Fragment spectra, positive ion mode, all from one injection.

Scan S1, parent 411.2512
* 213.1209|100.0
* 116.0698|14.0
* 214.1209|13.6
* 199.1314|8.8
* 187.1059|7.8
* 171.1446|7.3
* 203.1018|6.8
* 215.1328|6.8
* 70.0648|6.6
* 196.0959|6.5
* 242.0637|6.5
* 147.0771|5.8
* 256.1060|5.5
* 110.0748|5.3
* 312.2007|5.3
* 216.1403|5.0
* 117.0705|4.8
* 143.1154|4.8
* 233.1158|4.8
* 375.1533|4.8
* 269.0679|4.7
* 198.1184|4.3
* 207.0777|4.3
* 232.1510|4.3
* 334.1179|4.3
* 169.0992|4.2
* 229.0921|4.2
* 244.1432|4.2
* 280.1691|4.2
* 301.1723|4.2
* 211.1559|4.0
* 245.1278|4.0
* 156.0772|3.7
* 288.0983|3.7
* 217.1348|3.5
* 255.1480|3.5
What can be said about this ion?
Tentative composition C21H35N2O6+. This spectrum alone may not be enough to confirm it. Retention 124 s.
Peak assignments: 301.1723: C14H25N2O5+ (C7H10O lost) | 280.1691: C19H22NO+ (C2H13NO5 lost) | 242.0637: C10H12NO6+ (C11H23N lost) | 216.1403: C14H18NO+ (C7H17NO5 lost) | 214.1209: C14H16NO+ (C7H19NO5 lost) | 213.1209: C10H17N2O3+ (C11H18O3 lost) | 207.0777: C10H11N2O3+ | 203.1018: C8H15N2O4+ | 199.1314: C11H19O3+ | 196.0959: C10H14NO3+ | 187.1059: C8H15N2O3+ | 169.0992: C13H13+ | 147.0771: C5H11N2O3+ | 116.0698: C5H10NO2+ | 70.0648: C4H8N+

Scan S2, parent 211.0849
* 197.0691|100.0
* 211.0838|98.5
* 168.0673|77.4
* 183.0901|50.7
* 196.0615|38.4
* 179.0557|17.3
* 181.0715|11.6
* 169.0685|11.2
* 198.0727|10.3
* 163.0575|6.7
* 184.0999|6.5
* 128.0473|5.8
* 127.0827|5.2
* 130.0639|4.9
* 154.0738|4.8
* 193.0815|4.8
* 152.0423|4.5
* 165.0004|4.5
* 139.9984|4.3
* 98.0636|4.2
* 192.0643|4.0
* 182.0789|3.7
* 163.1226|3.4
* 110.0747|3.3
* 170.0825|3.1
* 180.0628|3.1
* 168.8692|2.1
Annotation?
[M+H]+ of C13H10N2O, probably Pyocyanin, C[n+]1c2ccccc2nc2c([O-])cccc21. Retention 126 s.
Structure candidates for C13H10N2O [M+H]+, most likely first: Pyocyanin, C[n+]1c2ccccc2nc2c([O-])cccc21, p=0.86 | something else, p=0.14
Peak assignments: 197.0691: C12H9N2O+ (CH2 lost) | 183.0901: C12H11N2+ (CO lost) | 130.0639: C9H8N+ (C4H3NO lost)

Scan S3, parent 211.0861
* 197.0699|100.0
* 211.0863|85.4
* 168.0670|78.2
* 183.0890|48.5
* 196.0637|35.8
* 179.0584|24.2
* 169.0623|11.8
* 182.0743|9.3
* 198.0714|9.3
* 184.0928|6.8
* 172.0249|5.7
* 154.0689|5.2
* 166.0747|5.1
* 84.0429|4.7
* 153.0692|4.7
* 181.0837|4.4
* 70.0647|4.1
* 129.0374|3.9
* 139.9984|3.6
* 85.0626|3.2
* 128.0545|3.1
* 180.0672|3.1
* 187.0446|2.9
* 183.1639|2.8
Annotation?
Tentatively Pyocyanin, C[n+]1c2ccccc2nc2c([O-])cccc21 (C13H10N2O, [M+H]+). Retention 128 s.
Structure candidates for C13H10N2O [M+H]+, most likely first: Pyocyanin, C[n+]1c2ccccc2nc2c([O-])cccc21, p=0.62 | something else, p=0.38
Peak assignments: 211.0863: C13H11N2O+ precursor | 197.0699: C12H9N2O+ (CH2 lost) | 179.0584: C12H7N2+ (CH4O lost) | 153.0692: C12H9+ (CH2N2O lost) | 84.0429: C4H6NO+ (C9H5N lost)

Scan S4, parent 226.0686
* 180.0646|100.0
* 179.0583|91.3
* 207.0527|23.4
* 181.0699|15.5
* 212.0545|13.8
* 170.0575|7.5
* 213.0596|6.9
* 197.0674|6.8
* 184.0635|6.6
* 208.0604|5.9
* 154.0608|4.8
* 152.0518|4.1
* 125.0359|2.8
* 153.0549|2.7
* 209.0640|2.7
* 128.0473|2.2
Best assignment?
Tentative composition C10H12NO5+. Retention 213 s.
Peak assignments: 212.0545: C9H10NO5+ (CH2 lost) | 208.0604: C10H10NO4+ (H2O lost) | 180.0646: C9H10NO3+ (CH2O2 lost)

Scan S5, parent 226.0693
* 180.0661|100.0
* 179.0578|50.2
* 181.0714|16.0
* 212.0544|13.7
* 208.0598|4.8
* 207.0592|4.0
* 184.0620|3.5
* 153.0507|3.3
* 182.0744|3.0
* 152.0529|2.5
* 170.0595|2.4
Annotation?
[M+H]+ of C13H8N2O2, probably phenazine-1-carboxylic acid, O=C(O)c1cccc2nc3ccccc3nc12. The selected precursor is its M+1 isotope peak. Retention 219 s.

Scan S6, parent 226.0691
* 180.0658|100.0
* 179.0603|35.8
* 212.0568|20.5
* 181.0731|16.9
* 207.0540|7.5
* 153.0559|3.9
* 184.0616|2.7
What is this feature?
Composition C13H9N2O2+; not identified further. The selected precursor is its M+1 isotope peak. Retention 221 s.

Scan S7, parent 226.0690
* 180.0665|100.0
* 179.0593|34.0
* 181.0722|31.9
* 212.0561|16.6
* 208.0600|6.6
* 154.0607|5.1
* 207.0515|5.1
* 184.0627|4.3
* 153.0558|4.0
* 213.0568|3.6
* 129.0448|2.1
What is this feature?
[M+H]+ of C13H8N2O2, probably phenazine-1-carboxylic acid, O=C(O)c1cccc2nc3ccccc3nc12. The selected precursor is its M+1 isotope peak. Retention 223 s.

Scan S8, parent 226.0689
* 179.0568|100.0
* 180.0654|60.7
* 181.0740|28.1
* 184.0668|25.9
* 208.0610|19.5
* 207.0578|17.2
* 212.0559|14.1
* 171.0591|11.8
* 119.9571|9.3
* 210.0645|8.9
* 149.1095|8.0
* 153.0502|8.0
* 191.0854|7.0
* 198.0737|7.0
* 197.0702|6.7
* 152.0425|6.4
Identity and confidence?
Tentative composition C13H9N2O2+. The selected precursor is its M+1 isotope peak. Retention 232 s.

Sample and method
Organism or sample type: Pseudomonas aeruginosa
Instrument: microTOF LC
Study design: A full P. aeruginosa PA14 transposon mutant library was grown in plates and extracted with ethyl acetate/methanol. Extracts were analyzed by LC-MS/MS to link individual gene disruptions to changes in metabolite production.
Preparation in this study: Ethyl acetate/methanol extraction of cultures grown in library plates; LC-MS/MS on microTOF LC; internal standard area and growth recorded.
Extract: ethyl acetate/methanol
Strain: PA14
Genotype: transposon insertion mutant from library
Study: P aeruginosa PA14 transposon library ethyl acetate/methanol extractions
Tags: proteomics
Accession: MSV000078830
